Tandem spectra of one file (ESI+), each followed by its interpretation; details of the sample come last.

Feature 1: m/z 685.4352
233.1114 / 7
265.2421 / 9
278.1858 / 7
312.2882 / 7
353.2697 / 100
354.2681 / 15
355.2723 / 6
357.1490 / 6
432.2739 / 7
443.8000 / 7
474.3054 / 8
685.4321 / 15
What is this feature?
Best ion formula, uncertain: C42H63NaO4P+. Another ion of the same compound would help confirm this. Elutes at 6.0 min.

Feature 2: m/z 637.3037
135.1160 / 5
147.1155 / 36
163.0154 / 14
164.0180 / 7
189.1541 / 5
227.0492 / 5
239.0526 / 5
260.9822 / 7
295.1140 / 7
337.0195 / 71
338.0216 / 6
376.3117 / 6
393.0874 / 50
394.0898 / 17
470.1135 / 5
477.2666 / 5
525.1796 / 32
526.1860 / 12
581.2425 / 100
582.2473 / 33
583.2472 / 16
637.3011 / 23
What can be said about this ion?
Best ion formula, uncertain: C23H46N6NaO13+. This scan alone may not settle the call. (p = 0.87). Elutes at 6.2 min.
Fragment ions: m/z 525.1796 C15H30N6NaO13+; m/z 581.2425 C19H38N6NaO13+; m/z 637.3011 C23H46N6NaO13+ precursor

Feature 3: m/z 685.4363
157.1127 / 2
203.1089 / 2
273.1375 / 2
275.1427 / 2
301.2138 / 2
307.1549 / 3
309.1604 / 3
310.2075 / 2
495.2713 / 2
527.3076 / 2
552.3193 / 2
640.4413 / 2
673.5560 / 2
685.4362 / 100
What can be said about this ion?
[M+Na]+ of C42H63O4P; a weak lead is Tris(2,4-di-tert-butylphenyl)phosphate, CC(C)(C)c1ccc(OP(=O)(Oc2ccc(C(C)(C)C)cc2C(C)(C)C)Oc2ccc(C(C)(C)C)cc2C(C)(C)C)c(C(C)(C)C)c1 or something close to it. Another ion of the same compound would help confirm this. (p = 0.53). Elutes at 6.4 min.
Fragment ions: m/z 495.2713 C30H40O4P+; m/z 685.4362 C42H63NaO4P+ precursor

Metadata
Species: Pseudomonas aeruginosa
Instrument: microTOF LC
Genotype: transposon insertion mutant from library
Strain: PA14
Extract: ethyl acetate/methanol
Study: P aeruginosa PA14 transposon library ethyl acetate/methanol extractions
Tags: proteomics
